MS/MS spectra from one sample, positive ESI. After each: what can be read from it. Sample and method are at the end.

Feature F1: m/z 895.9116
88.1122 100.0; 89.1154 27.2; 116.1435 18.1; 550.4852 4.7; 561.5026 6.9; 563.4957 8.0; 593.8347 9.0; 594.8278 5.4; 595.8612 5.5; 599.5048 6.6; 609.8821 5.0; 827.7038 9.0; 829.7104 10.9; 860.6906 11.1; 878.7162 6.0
Fragments with one fitting formula: 116.1435 C7H18N+, 88.1122 C5H14N+. Elutes at 10.3 min.

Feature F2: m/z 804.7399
481.4614 4.7 C31H61O3+; 505.4446 4.9; 505.4618 15.8 C33H61O3+; 507.4766 38.6 C33H63O3+; 509.4738 7.3; 509.4967 45.6; 509.5255 2.4 C34H69O2+; 518.4628 2.5; 519.4344 24.6; 531.4750 32.4 C35H63O3+; 533.4891 57.4 C35H65O3+; 535.5001 10.0; 545.4553 41.1; 547.4614 12.6; 559.4747 5.1; 559.5074 37.8 C37H67O3+; 561.5225 37.6 C37H69O3+; 561.5524 15.4; 563.5325 10.3; 575.5006 7.8 C37H67O4+; 575.5192 3.9; 587.5147 10.1; 587.5358 36.1 C39H71O3+; 589.5797 2.6; 787.7020 19.7; 787.7263 23.8; 787.7565 6.1; 804.7411 100.0 C51H98NO5+ precursor
Tentative composition C51H98NO5+. Elutes at 10.4 min.

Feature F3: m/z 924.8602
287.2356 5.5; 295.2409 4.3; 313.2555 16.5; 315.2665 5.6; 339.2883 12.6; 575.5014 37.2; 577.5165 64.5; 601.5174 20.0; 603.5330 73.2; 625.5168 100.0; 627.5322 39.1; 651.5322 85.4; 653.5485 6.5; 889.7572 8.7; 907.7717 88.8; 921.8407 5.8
Tentative composition C57H114NO7+. This ion alone may not settle the call. Much of the strong signal is not assigned to this ion. Elutes at 10.4 min.

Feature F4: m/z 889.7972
59.0619 2.3; 263.2296 0.8; 265.2541 0.9; 313.2725 1.3 C19H37O3+; 339.2901 1.4 C21H39O3+; 549.4877 0.9 C35H65O4+; 564.5020 1.5; 573.4827 1.5 C32H65N2O6+; 573.6810 0.8; 575.5005 16.0; 577.5136 16.8 C32H69N2O6+; 589.5030 3.0 C37H67NO4+•; 590.5099 2.2 C37H68NO4+; 591.5334 2.8; 592.5118 0.9; 593.5705 2.1; 601.5162 18.5; 602.5156 1.8 C38H68NO4+; 603.5309 14.2; 605.5465 1.5; 616.5201 0.9; 839.7353 2.9 C54H97NO5+•; 839.7673 1.3; 857.7272 1.8; 857.7693 4.8 C54H101N2O5+ loss of CH4O; 872.7698 3.7 C55H102NO6+ loss of NH3; 874.7697 4.9 C54H102N2O6+•; 889.7894 100.0 C55H105N2O6+ precursor
Tentative composition C55H105N2O6+. This ion alone may not settle the call. Elutes at 10.4 min.

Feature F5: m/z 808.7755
509.4909 25.3 C33H65O3+; 521.4583 9.4; 523.4811 7.1; 535.5078 100.0 C35H67O3+; 535.8310 4.1; 537.5267 58.1; 549.4850 19.2; 551.4985 9.9; 563.5402 48.3 C37H71O3+; 565.5524 15.6 C37H73O3+; 591.5629 7.0; 591.5895 6.5; 748.5648 18.9; 791.7523 22.5 C51H99O5+ loss of NH3; 808.7755 84.0 C51H102NO5+ precursor
Likely formula C51H98O5 ([M+NH4]+, ion C51H102NO5+). Class: Glycerolipids. This scan alone may not settle the call. Elutes at 10.8 min.

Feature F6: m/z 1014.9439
88.1156 4.9; 100.1149 2.6; 102.1283 11.9; 196.1120 1.0 C14H14N+; 313.2539 0.9 C22H33O+; 579.5350 1.7 C37H71O4+; 603.5461 2.2; 639.5518 1.4 C39H75O6+; 649.4808 1.4; 667.6021 5.1; 669.6298 2.2; 757.6028 1.0; 841.7723 1.6; 871.7385 2.1; 871.7723 15.4 C56H103O6+; 872.7356 1.6; 872.7729 10.3 C55H102NO6+; 954.7234 2.9; 954.7420 3.9; 1011.5899 2.3; 1014.9329 100.0 C65H124NO6+ precursor
Tentative composition C65H124NO6+. Elutes at 10.9 min.

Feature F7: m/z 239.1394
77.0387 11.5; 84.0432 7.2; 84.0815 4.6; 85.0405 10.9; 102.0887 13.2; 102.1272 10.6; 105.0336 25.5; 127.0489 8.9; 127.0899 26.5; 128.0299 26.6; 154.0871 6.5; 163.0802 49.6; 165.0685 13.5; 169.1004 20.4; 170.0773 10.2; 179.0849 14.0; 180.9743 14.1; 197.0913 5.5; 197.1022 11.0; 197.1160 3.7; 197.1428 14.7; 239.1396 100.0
Neutral losses: C3H6 to 197.0913. Fragments with one fitting formula: 169.1004 C13H13+, 102.1272 C6H16N+, 85.0405 C3H5N2O+, 84.0815 C5H10N+, 77.0387 C6H5+. Elutes at 11.2 min.

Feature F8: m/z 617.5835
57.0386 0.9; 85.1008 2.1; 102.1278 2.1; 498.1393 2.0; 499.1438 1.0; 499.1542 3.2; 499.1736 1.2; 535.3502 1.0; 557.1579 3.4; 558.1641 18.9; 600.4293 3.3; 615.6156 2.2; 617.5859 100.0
Fragments with one fitting formula: 102.1278 C6H16N+, 85.1008 C6H13+. Elutes at 11.3 min.

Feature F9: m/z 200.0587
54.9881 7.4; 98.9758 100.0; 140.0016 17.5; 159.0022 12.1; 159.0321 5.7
Likely calcium adduct ion: CaC7H14NO3+. Elutes at 11.3 min.

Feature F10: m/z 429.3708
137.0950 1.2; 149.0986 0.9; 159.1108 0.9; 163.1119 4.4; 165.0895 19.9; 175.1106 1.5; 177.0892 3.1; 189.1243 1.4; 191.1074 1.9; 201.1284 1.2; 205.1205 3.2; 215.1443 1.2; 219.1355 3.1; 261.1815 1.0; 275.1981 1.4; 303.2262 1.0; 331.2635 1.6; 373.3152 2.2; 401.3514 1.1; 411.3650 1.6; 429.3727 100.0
Composition C29H49O2+; not identified further. This scan alone may not settle the call. Elutes at 11.4 min.

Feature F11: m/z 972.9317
577.5169 4.7 C37H69O4+; 589.5527 3.9 C39H73O3+; 603.5343 7.0 C39H71O4+; 671.6353 4.7 C45H83O3+; 673.6477 73.6 C45H85O3+; 675.6624 20.9 C45H87O3+; 699.6621 43.3 C47H87O3+; 701.6799 3.6 C47H89O3+; 955.9022 16.9 C63H119O5+ loss of NH3; 972.9258 100.0 C63H122NO5+ precursor
Tentative composition C63H122NO5+. This ion alone may not settle the call. Elutes at 11.8 min.

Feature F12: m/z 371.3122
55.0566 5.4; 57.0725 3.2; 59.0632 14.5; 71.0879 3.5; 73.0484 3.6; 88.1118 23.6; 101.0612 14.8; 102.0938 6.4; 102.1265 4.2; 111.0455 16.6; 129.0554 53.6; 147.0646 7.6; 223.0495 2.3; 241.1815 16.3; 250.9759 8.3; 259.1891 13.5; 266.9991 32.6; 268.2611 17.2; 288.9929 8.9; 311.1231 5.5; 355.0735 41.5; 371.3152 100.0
Fragments with one fitting formula: 129.0554 C6H9O3+, 102.1265 C6H16N+, 88.1118 C5H14N+. Elutes at 12.0 min.

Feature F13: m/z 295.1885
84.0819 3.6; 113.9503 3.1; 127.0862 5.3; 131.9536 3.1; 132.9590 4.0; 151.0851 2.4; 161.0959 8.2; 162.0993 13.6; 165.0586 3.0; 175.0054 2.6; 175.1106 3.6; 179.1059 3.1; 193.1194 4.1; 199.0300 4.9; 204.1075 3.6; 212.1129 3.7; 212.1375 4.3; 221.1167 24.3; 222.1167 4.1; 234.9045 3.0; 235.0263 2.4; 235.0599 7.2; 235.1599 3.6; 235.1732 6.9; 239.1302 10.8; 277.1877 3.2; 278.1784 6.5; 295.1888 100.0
Unknown. Elutes at 13.8 min.

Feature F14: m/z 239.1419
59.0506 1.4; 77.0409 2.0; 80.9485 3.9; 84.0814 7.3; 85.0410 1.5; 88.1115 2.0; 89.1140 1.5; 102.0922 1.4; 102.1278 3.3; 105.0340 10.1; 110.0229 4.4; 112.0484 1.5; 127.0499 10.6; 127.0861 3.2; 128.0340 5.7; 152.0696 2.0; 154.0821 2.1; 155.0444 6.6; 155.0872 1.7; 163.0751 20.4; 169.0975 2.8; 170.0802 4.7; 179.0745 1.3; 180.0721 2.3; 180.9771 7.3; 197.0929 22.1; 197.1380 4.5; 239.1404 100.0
Fragments with one fitting formula: 102.1278 C6H16N+, 88.1115 C5H14N+. Elutes at 14.2 min.

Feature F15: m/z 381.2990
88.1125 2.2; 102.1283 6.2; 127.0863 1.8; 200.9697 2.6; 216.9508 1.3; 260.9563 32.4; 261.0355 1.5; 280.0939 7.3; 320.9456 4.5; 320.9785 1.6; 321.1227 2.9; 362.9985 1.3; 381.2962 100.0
Fragments with one fitting formula: 102.1283 C6H16N+, 88.1125 C5H14N+. Elutes at 15.7 min.

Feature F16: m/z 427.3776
88.1124 8.9; 121.0996 8.9; 139.1111 19.1 C9H15O+; 185.1160 100.0 C10H17O3+; 262.9843 9.8; 297.2440 17.4; 307.0162 4.7; 315.2566 4.8; 344.9798 15.0; 367.0151 10.3; 410.2799 5.5; 410.3957 8.2; 427.3802 66.9 C26H51O4+ precursor
Likely formula C26H50O4 ([M+H]+, ion C26H51O4+). Class: Fatty Acyls. Elutes at 16.0 min.
Structure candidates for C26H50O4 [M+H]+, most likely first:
Dioctyl sebacate, CCCCCCCCOC(=O)CCCCCCCCC(=O)OCCCCCCCC (30%)
bis (2ethylhexyl) sebacate, CCCCC(CC)COC(=O)CCCCCCCCC(=O)OCC(CC)CCCC (13%)
bis(6-methylheptyl) decanedioate, CC(C)CCCCCOC(=O)CCCCCCCCC(=O)OCCCCCC(C)C (3%)
none of these (54%)

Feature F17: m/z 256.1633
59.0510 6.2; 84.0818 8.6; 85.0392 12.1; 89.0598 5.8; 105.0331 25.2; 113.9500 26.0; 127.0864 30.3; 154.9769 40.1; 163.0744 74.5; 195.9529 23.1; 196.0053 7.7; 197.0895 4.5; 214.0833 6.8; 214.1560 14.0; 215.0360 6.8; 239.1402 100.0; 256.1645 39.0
Fragments with one fitting formula: 89.0598 C4H9O2+, 85.0392 C3H5N2O+. Elutes at 16.1 min.

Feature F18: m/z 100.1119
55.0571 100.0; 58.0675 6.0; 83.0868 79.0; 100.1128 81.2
Composition C6H14N+; not identified further. This scan alone may not settle the call. Elutes at 18.1 min.

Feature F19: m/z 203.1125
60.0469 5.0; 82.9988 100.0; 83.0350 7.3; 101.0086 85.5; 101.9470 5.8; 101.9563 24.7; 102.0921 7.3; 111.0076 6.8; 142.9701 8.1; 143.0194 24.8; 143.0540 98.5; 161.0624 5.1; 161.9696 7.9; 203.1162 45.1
Not annotated. Elutes at 18.2 min.

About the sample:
Organism: Homo sapiens
Run details: material: plasma
Dataset: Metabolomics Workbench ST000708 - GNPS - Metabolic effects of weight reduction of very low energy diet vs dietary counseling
